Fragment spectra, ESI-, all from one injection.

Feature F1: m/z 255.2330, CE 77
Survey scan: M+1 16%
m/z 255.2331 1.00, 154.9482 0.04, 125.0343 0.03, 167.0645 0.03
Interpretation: The ion is C16H31O2-. Retention 18.8 min.

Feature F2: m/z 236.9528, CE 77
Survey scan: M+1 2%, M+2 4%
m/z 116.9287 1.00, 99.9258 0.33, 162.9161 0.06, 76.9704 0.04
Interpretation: Reads as metal adduct ion. Retention 18.8 min.

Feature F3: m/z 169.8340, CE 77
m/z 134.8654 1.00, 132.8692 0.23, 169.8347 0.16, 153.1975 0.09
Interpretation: Reads as inorganic or metal-containing ion. This scan alone may not settle the call. Retention 18.8 min.

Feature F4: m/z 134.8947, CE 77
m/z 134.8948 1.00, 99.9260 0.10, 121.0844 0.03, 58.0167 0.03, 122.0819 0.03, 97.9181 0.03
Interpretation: Reads as inorganic or metal-containing ion. This scan alone may not settle the call. The spectrum may be mixed. Retention 18.8 min.

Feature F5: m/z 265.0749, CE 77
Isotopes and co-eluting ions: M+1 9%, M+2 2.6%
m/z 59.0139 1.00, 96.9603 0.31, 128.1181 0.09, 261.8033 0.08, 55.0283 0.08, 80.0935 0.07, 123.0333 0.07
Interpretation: Best ion formula, uncertain: C10H17O6S-. Retention 18.8 min.
Peak formulas, by exact mass: 96.9603: HO4S-; 59.0139: C2H3O2-

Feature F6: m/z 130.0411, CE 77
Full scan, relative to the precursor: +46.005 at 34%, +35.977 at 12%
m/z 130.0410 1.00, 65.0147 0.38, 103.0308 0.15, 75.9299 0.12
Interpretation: Ion C7H4N3-, likely [M-H]- of C7H5N3; structure open. Retention 18.8 min.
Chance of each structure for C7H5N3 [M-H]-: 2,5,8-triazabicyclo[5.3.0]deca-1,3,4,6,9-pentaene, C1=CN=c2cc[nH]c2=CN=1 (0.07); pyrrolo[3,2-c]pyridin-2-imine, N=C1C=c2cnccc2=N1 (0.05); something else (0.88)
Peak formulas, by exact mass: 130.0410: C7H4N3- precursor; 65.0147: C3HN2- loss of C4H3N

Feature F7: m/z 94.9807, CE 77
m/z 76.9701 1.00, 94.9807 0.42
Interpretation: The ion is CH3O3S-. This scan alone may not settle the call. Retention 18.8 min.
Chance of each structure for CH4O3S [M-H]-: Methanesulfonic acid, CS(=O)(=O)O (0.26); C=S(=O)(O)O (0.05); hydroxymethanesulfinic acid, O=S(O)CO (0.03); something else (0.66)
Peak formulas, by exact mass: 94.9807: CH3O3S- precursor; 76.9701: CHO2S- loss of H2O

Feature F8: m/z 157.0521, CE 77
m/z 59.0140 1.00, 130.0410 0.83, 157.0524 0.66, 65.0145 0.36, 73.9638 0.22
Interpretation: Ion C8H5N4-, likely [M-H]- of C8H6N4; structure open. The spectrum may be mixed. Retention 18.8 min.

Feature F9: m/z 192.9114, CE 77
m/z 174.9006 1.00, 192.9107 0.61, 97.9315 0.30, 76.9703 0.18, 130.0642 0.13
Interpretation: Reads as inorganic or metal-containing ion. This scan alone may not settle the call. Retention 18.8 min.

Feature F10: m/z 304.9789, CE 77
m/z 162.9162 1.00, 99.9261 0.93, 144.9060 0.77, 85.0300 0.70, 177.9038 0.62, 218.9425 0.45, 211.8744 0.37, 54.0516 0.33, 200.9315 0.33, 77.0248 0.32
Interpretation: Reads as inorganic or metal-containing ion. Retention 18.8 min.

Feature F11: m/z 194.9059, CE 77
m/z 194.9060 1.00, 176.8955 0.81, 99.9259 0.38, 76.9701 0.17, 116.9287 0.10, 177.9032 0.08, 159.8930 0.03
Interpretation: Reads as inorganic or metal-containing ion. Retention 18.8 min.

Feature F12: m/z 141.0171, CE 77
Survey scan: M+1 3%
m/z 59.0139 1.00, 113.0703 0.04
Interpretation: Best ion formula, uncertain: C4H6NaO4-. This ion alone may not settle the call. Retention 18.8 min.
Peak formulas, by exact mass: 59.0139: C2H3O2- loss of C2H3NaO2

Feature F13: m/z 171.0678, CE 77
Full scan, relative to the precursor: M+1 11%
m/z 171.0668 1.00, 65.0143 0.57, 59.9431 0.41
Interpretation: Ion C9H7N4-, likely [M-H]- of C9H8N4; structure open. This scan alone may not settle the call. Retention 18.8 min.
Chance of each structure for C9H8N4 [M-H]-: 2-[5-(1H-pyrrol-2-yl)-1H-imidazol-2-yl]acetonitrile, N#CCc1ncc(-c2ccc[nH]2)[nH]1 (0.12); C=C1CC(C)=NC(C#N)=C(C#N)N1 (0.04); something else (0.84)
Peak formulas, by exact mass: 171.0668: C9H7N4- precursor; 65.0143: C3HN2-

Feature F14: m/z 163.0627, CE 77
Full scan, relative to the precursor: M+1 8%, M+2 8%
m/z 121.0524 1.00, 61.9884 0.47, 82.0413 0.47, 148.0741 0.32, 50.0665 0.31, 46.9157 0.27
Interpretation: The ion is C7H7N4O-. This scan alone may not settle the call. Retention 18.8 min.
Peak formulas, by exact mass: 121.0524: C5H5N4- loss of C2H2O; 82.0413: C3H4N3- loss of C4H3NO

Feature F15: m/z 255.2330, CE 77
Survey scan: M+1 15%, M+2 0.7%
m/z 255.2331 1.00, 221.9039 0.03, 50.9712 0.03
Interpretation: The ion is C16H31O2-. This scan alone may not settle the call. Retention 18.8 min.

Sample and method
Species: Escherichia coli
Instrument: Thermo Orbitrap Exploris 240
Treatment: untreated growth control
Strain: clinical isolate
Material: bacterial cell pellet
Time: 2 h
Sample metadata: sample source: E coli bacteria medium supernatant; timepoint: 2h
Dataset: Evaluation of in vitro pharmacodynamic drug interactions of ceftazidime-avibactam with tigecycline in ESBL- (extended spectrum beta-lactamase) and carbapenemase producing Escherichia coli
